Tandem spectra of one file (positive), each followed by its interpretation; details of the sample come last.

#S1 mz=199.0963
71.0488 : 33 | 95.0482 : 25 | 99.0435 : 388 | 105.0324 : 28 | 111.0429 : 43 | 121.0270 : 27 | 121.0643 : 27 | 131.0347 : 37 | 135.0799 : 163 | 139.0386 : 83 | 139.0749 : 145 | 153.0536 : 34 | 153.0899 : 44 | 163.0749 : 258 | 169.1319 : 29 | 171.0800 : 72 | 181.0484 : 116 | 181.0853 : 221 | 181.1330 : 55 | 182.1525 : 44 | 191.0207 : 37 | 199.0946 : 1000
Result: C10H15O4+; most likely C10H14O4 as [M+H]+. No structure assigned. (p = 0.84). RT = 137 s.
Candidates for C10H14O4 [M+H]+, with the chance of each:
1-(2-methyl-5-oxooxolan-2-yl)pentane-1,4-dione, CC(=O)CCC(=O)C1(C)CCC(=O)O1, p=20%
other, p=80%
Annotated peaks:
m/z 199.0946 C10H15O4+ precursor
m/z 181.0853 C10H13O3+ loss of H2O
m/z 163.0749 C10H11O2+ loss of 2 H2O
m/z 153.0899 C9H13O2+ loss of CH2O2
m/z 153.0536 C8H9O3+ loss of C2H6O
m/z 139.0749 C8H11O2+ loss of C2H4O2
m/z 139.0386 C7H7O3+ loss of C3H8O
m/z 135.0799 C9H11O+ loss of CH2O2 + H2O
m/z 121.0643 C8H9O+ loss of C2H6O3
m/z 121.0270 C7H5O2+ loss of C3H10O2
m/z 111.0429 C6H7O2+ loss of C4H8O2
m/z 105.0324 C7H5O+ loss of C3H10O3
m/z 99.0435 C5H7O2+
m/z 95.0482 C6H7O+
m/z 71.0488 C4H7O+

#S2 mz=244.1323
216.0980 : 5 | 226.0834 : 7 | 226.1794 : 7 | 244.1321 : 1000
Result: Composition C15H18NO2+; not identified further. This scan alone may not settle the call. RT = 268 s

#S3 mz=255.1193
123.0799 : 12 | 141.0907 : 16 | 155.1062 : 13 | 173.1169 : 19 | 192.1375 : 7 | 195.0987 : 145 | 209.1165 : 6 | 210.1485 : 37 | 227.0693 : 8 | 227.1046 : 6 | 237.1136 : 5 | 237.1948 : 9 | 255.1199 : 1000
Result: Tentative composition C11H20NaO5+. (p = 0.69). RT = 281 s.
Annotated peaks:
m/z 255.1199 C11H20NaO5+ precursor
m/z 195.0987 C9H16NaO3+ loss of C2H4O2
m/z 173.1169 C9H17O3+ loss of C2H3NaO2
m/z 155.1062 C9H15O2+
m/z 141.0907 C8H13O2+
m/z 123.0799 C8H11O+

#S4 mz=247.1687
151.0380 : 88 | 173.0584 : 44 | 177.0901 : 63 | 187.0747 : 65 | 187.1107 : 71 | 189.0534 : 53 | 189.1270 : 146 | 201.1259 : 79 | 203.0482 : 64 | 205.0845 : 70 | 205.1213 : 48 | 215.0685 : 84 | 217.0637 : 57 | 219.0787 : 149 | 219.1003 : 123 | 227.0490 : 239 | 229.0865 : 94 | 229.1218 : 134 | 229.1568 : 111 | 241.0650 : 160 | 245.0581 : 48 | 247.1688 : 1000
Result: Composition C16H23O2+; not identified further. This scan alone may not settle the call. RT = 374 s

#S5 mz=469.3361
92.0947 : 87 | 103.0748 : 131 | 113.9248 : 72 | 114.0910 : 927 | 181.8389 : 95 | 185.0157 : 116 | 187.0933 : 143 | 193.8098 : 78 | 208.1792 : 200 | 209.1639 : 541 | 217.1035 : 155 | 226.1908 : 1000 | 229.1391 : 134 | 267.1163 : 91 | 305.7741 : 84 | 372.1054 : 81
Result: Tentative composition C23H49O9+. Another ion of the same compound would help confirm this. RT = 396 s

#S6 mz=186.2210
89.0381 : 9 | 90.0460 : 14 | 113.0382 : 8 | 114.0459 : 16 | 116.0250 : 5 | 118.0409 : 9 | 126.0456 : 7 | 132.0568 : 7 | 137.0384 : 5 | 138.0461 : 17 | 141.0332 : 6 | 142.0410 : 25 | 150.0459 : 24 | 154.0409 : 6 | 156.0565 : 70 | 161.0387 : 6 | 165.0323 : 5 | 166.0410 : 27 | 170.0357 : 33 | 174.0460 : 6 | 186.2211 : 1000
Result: Unknown. RT = 408 s

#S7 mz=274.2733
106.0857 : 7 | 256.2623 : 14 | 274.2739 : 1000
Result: Tentative composition C16H36NO2+. This scan alone may not settle the call. (p = 0.89). RT = 456 s.
Annotated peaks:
m/z 274.2739 C16H36NO2+ precursor
m/z 256.2623 C16H34NO+ loss of H2O
m/z 106.0857 C4H12NO2+

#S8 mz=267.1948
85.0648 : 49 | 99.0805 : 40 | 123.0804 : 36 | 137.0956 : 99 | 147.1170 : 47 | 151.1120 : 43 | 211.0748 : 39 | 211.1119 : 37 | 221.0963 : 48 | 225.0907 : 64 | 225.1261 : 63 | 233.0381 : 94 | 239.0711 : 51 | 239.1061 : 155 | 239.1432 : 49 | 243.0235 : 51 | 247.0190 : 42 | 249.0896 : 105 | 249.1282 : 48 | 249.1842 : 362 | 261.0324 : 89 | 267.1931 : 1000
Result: C16H27O3+; most likely C16H26O3 as [M+H]+. No structure assigned. RT = 488 s

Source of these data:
Source given for the study: environmental samples
Acquired on: LTQ Orbitrap Elite
Preparation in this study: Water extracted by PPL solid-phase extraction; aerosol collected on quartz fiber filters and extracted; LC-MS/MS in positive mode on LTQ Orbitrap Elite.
Sample: site: Border Field; material: aerosol; setting: coastal air; latitude and longitude as deposited: 32.54 N, 117.12 W; method: LC-MS/MS positive mode, LTQ Orbitrap Elite
Study: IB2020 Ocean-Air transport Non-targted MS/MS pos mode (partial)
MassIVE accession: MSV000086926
